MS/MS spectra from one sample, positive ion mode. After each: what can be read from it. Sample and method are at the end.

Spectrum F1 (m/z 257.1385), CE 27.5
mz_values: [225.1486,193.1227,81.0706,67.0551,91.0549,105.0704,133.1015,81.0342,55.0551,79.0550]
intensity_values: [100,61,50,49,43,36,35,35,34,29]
ann: [null,"C12H17O2+ (CH2O2 + H2O lost)","C6H9+ (C7H12O5 lost)","C5H7+ (C8H14O5 lost)","C7H7+ (C6H14O5 lost)","C8H9+ (C5H12O5 lost)","C10H13+ (C3H8O5 lost)","C5H5O+ (C8H16O4 lost)","C4H7+","C6H7+ (C7H14O5 lost)"]
Interpretation: Best ion formula, uncertain: C13H21O5+. Estimated probability 0.90.

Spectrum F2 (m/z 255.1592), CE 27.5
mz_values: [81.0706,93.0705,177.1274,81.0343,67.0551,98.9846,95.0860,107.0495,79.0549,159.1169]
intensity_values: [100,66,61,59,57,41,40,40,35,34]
ann: ["C6H9+ (C8H14O4 lost)","C7H9+ (C7H14O4 lost)","C12H17O+ (C2H6O3 lost)","C5H5O+ (C9H18O3 lost)","C5H7+ (C9H16O4 lost)",null,"C7H11+ (C7H12O4 lost)","C7H7O+ (C7H16O3 lost)","C6H7+ (C8H16O4 lost)","C12H15+ (C2H8O4 lost)"]
Interpretation: A weak lead: FA 13:3;O2 methyl ester, C14H22O4, [M+H]+. Estimated probability 0.51.

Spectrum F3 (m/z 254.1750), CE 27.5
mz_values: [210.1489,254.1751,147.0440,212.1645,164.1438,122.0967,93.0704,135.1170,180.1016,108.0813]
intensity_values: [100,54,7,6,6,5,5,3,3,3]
ann: ["C12H20NO2+ (C2H4O lost)","C14H24NO3+ (precursor)",null,"C12H22NO2+ (C2H2O lost)","C11H18N+ (C3H6O3 lost)","C8H12N+ (C6H12O3 lost)","C7H9+ (C7H15NO3 lost)",null,null,null]
Interpretation: Best ion formula, uncertain: C14H24NO3+. Estimated probability 0.76.

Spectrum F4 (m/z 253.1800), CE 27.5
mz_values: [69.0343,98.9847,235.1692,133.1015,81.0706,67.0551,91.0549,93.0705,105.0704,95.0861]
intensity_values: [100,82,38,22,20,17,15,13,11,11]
ann: ["C4H5O+ (C11H20O2 lost)",null,"C15H23O2+ (H2O lost)","C10H13+ (C5H12O3 lost)","C6H9+ (C9H16O3 lost)","C5H7+ (C10H18O3 lost)","C7H7+ (C8H18O3 lost)","C7H9+ (C8H16O3 lost)","C8H9+ (C7H16O3 lost)","C7H11+ (C8H14O3 lost)"]
Interpretation: A weak lead: FA 15:3;O, C15H24O3, [M+H]+. Estimated probability 0.51.

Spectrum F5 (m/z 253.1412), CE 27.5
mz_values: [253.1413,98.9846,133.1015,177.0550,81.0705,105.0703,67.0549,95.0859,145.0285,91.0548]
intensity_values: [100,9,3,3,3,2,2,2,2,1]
ann: ["C12H22NaO4+ (precursor)",null,"C10H13+ (C2H9NaO4 lost)",null,"C6H9+ (C6H13NaO4 lost)","C8H9+ (C4H13NaO4 lost)","C5H7+ (C7H15NaO4 lost)","C7H11+ (C5H11NaO4 lost)",null,"C7H7+ (C5H15NaO4 lost)"]
Interpretation: Best ion formula, uncertain: C12H22NaO4+. This spectrum alone may not be enough to confirm it. Estimated probability 0.79.

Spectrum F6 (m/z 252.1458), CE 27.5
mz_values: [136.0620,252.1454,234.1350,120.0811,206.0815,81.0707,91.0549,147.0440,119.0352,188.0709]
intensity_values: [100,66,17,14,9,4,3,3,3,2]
ann: ["C5H6N5+ (C6H12O2 lost)","C11H18N5O2+ (precursor)","C11H16N5O+ (H2O lost)","C8H10N+ (C3H8N4O2 lost)",null,null,null,null,null,null]
Interpretation: C11H18N5O2+; most likely C11H17N5O2 as [M+H]+. No structure assigned. Class: Imidazopyrimidines. Estimated probability 0.85.

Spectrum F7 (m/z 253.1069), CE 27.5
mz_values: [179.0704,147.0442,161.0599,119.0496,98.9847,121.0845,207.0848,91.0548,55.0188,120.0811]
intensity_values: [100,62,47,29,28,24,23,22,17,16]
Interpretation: Losses from the precursor: C6H10O5 to 91.0548. Candidate ion formulas, none certain: C13H17O5+ (score 0.93, explains 54%). The first would be C13H16O5 as [M+H]+. Under C13H17O5+: peaks explained: 179.0704 C10H11O3+, 161.0599 C10H9O2+, 147.0442 C9H7O2+, 119.0496 C8H7O+, 91.0548 C7H7+, 55.0188 C3H3O+. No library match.

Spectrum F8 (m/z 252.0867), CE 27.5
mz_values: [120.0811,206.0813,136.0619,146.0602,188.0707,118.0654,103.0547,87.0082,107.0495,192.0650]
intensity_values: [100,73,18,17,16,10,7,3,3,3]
ann: ["C8H10N+ phenylalanine immonium","C11H12NO3+ (CH2O2 lost)",null,"C9H8NO+ (C3H6O4 lost)","C11H10NO2+ (CH2O2 + H2O lost)","C8H8N+ (C4H6O5 lost)","C8H7+ (C4H7NO5 lost)",null,null,null]
Interpretation: Likely n-carboxyacetyl-d-phenylalanine, O=C(O)CC(=O)NC(Cc1ccccc1)C(=O)O (C12H13NO5, [M+H]+). Class: Carboxylic acids and derivatives. Estimated probability 0.74.
Structure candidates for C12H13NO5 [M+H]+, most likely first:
n-carboxyacetyl-d-phenylalanine, O=C(O)CC(=O)NC(Cc1ccccc1)C(=O)O: 0.74
something else: 0.26

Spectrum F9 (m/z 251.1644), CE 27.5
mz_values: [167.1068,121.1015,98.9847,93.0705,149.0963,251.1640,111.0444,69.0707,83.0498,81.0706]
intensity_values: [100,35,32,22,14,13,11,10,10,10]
ann: ["C10H15O2+ (C5H8O lost)","C9H13+ (C6H10O3 lost)",null,"C7H9+ (C8H14O3 lost)","C10H13O+ (C5H10O2 lost)","C15H23O3+ (precursor)","C6H7O2+ (C9H16O lost)","C5H9+ (C10H14O3 lost)","C5H7O+ (C10H16O2 lost)","C6H9+ (C9H14O3 lost)"]
Interpretation: C15H23O3+; most likely C15H22O3 as [M+H]+. No structure assigned. Estimated probability 0.80.

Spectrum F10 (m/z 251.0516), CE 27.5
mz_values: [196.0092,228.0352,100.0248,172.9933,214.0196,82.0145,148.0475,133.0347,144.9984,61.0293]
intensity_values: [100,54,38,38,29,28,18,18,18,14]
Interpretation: No confident formula. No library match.

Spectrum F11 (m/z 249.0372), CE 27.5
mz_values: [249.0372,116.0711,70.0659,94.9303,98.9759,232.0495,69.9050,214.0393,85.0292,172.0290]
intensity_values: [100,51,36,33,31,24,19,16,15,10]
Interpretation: Low-mass fragments fit 116.0711 C5H10NO2+, 85.0292 C4H5O2+. No confident formula. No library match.

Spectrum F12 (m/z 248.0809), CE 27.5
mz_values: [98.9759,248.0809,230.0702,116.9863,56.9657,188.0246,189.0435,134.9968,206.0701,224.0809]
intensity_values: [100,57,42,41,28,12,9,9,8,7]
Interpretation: Reads as calcium adduct ion (CaC8H18NO5+). Estimated probability 0.68.

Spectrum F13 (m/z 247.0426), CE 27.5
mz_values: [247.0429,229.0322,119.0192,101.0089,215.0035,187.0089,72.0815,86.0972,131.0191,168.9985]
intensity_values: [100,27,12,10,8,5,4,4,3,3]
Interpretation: Losses from the precursor: H2O to 229.0322. No confident formula. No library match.

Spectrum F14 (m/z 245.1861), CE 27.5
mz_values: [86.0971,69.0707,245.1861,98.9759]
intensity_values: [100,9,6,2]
ann: ["C5H12N+ (C7H13NO3 lost)","C5H9+ (C7H16N2O3 lost)","C12H25N2O3+ (precursor)",null]
Interpretation: Tentatively H-Leu-Ile-OH, CCC(C)C(NC(=O)C(N)CC(C)C)C(=O)O or a related isomer (C12H24N2O3, [M+H]+). Class: Carboxylic acids and derivatives. Estimated probability 0.52.
Structure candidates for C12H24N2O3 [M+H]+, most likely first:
Isoleucylisoleucine, CCC(C)C(N)C(=O)NC(C(=O)O)C(C)CC: 0.06
Leucylleucine, CC(C)CC(N)C(=O)NC(CC(C)C)C(=O)O: 0.05
H-Leu-Ile-OH, CCC(C)C(NC(=O)C(N)CC(C)C)C(=O)O: 0.05
H-Ile-Leu-OH, CCC(C)C(N)C(=O)NC(CC(C)C)C(=O)O: 0.04
something else: 0.80

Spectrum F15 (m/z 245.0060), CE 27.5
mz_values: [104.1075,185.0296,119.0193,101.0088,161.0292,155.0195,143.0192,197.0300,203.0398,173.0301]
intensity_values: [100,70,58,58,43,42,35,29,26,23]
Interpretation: No confident formula. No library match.

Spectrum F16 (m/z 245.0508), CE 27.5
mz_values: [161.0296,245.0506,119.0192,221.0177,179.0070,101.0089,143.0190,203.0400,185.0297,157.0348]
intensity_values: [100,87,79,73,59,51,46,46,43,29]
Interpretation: Losses from the precursor: C2H2O to 203.0400, C2H4O2 to 185.0297. No confident formula. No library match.

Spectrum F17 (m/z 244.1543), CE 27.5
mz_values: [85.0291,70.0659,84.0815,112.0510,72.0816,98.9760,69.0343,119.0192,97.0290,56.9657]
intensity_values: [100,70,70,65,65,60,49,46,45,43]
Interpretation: Low-mass fragments fit 97.0290 C5H5O2+, 85.0291 C4H5O2+, 84.0815 C5H10N+. No confident formula. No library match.

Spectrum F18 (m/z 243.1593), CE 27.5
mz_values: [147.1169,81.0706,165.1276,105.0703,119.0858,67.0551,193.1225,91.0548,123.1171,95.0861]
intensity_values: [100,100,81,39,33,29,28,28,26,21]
ann: ["C11H15+ (C2H8O4 lost)","C6H9+ (C7H14O4 lost)","C11H17O+ (C2H6O3 lost)","C8H9+ (C5H14O4 lost)","C9H11+ (C4H12O4 lost)","C5H7+ (C8H16O4 lost)","C12H17O2+ (CH6O2 lost)","C7H7+ (C6H16O4 lost)","C9H15+ (C4H8O4 lost)","C7H11+ (C6H12O4 lost)"]
Interpretation: C13H23O4+; most likely C13H22O4 as [M+H]+. No structure assigned. Estimated probability 0.70.

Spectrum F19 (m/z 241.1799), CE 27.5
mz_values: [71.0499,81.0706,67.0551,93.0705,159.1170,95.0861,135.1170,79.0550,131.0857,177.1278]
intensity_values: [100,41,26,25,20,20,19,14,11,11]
ann: ["C4H7O+ (C10H18O2 lost)","C6H9+ (C8H16O3 lost)","C5H7+ (C9H18O3 lost)","C7H9+ (C7H16O3 lost)","C12H15+ (C2H10O3 lost)","C7H11+ (C7H14O3 lost)","C10H15+ (C4H10O3 lost)","C6H7+ (C8H18O3 lost)","C10H11+ (C4H14O3 lost)","C12H17O+ (C2H8O2 lost)"]
Interpretation: C14H25O3+; most likely C14H24O3 as [M+H]+. No structure assigned. Estimated probability 0.85.
Structure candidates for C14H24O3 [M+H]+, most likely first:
methyl 12-methoxydodeca-9,11-dienoate, COC=CC=CCCCCCCCC(=O)OC: 0.21
something else: 0.79

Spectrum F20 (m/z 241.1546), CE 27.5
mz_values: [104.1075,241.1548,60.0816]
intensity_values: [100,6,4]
ann: ["C5H14NO+ (C7H7NO2 lost)","C12H21N2O3+ (precursor)",null]
Interpretation: Best ion formula, uncertain: C12H21N2O3+. Estimated probability 0.81.

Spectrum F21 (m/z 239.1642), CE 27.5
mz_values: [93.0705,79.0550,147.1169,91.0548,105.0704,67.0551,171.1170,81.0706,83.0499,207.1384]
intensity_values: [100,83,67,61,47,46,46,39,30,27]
ann: ["C7H9+ (C7H14O3 lost)","C6H7+ (C8H16O3 lost)","C11H15+ (C3H8O3 lost)","C7H7+ (C7H16O3 lost)","C8H9+ (C6H14O3 lost)","C5H7+ (C9H16O3 lost)","C13H15+ (CH8O3 lost)","C6H9+ (C8H14O3 lost)","C5H7O+ (C9H16O2 lost)","C13H19O2+ (CH4O lost)"]
Interpretation: C14H23O3+; most likely C14H22O3 as [M+H]+. No structure assigned. Estimated probability 0.76.

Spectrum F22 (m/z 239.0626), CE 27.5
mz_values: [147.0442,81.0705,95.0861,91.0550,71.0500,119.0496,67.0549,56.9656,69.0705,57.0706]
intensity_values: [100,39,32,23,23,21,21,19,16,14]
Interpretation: No confident formula. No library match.

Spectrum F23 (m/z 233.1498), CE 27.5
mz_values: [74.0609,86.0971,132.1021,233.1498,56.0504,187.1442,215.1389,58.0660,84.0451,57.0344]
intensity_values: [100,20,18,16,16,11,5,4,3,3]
ann: ["C3H8NO+ (C7H13NO3 lost)","C5H12N+ (C5H9NO4 lost)","C6H14NO2+ (C4H7NO2 lost)","C10H21N2O4+ (precursor)","C3H6N+ (C7H15NO4 lost)","C9H19N2O2+ (CH2O2 lost)","C10H19N2O3+ (H2O lost)",null,null,null]
Interpretation: C10H21N2O4+; most likely C10H20N2O4 as [M+H]+. No structure assigned. Class: Carboxylic acids and derivatives. Estimated probability 0.99.
Structure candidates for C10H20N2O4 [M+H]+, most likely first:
Threonylleucine, CC(C)CC(NC(=O)C(N)C(C)O)C(=O)O: 0.30
Thr-Ile, CCC(C)C(NC(=O)C(N)C(C)O)C(=O)O: 0.10
something else: 0.60

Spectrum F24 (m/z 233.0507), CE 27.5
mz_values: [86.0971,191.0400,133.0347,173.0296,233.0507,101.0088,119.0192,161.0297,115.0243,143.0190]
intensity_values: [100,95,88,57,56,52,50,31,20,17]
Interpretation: Losses from the precursor: C2H2O to 191.0400, C2H4O2 to 173.0296, C5H8O4 to 101.0088. No confident formula. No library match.

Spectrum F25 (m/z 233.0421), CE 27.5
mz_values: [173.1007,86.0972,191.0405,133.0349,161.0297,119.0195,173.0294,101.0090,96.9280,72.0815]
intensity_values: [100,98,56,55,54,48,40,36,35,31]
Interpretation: No confident formula. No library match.

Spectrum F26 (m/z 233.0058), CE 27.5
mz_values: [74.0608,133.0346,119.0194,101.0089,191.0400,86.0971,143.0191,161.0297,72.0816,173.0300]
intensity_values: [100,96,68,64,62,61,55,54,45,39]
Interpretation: No confident formula. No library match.

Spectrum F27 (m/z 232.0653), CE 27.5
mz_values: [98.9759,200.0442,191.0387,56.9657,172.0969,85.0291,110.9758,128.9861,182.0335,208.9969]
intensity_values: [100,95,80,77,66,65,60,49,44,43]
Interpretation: Low-mass fragments fit 172.0969 C8H14NO3+, 85.0291 C4H5O2+. No confident formula. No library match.

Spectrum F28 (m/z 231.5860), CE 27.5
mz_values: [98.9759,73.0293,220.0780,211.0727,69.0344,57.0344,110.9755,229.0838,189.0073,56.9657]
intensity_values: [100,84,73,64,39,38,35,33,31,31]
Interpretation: No confident formula. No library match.

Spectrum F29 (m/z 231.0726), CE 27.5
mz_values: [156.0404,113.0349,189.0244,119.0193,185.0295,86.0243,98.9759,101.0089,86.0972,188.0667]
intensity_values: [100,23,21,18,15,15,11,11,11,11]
ann: ["C5H6N3O3+ (C2H5NO2 lost)","C4H5N2O2+ (C3H6N2O3 lost)",null,null,null,"C3H4NO2+ (C4H7N3O3 lost)",null,null,null,"C6H10N3O4+ (HNCO lost)"]
Interpretation: Best ion formula, uncertain: C7H11N4O5+. This spectrum alone may not be enough to confirm it. Estimated probability 0.82.
Structure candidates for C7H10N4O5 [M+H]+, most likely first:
4,5-dimethoxy-7,9-dihydro-3H-purine-2,6,8-trione, COC12NC(=O)NC(=O)C1(OC)NC(=O)N2: 0.19
COC1(C(=O)NC(N)=O)NC(=O)N(C)C1=O: 0.03
something else: 0.78

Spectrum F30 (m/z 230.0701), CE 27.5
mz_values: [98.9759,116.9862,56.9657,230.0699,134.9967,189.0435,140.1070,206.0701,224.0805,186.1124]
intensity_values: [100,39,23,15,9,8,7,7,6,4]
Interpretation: Reads as calcium adduct ion (CaC8H16NO4+). Estimated probability 0.90.

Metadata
Study organism: Broussonetia papyrifera
Instrument: Q Exactive
Project: Reference metabolome of Broussonetia papyrifera, several tissues, redundant spectra removed
